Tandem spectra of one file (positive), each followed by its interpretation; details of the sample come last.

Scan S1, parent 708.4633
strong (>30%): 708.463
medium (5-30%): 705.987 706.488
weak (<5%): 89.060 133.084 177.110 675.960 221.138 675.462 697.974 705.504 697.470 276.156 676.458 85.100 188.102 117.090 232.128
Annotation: Low-mass fragments fit 89.060 C4H9O2+, 85.100 C6H13+. Possible markers: 89.060 (polyethylene glycol unit). Formula: undetermined. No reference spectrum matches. Eluted at 7.9 min.

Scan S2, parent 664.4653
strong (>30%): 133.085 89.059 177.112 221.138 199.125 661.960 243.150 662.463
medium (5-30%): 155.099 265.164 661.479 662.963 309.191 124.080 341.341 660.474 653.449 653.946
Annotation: Low-mass fragments fit 133.085 C6H13O3+, 89.059 C4H9O2+. Possible markers: 133.085 (polyethylene glycol unit), 89.059 (polyethylene glycol unit). Formula: undetermined. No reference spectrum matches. Eluted at 7.9 min.

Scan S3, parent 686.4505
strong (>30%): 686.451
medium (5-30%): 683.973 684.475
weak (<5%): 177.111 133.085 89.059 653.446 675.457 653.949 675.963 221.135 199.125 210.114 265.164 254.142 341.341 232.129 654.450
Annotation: Low-mass fragments fit 133.085 C6H13O3+, 89.059 C4H9O2+. Possible markers: 133.085 (polyethylene glycol unit), 89.059 (polyethylene glycol unit). Formula: undetermined. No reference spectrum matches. Eluted at 8.0 min.
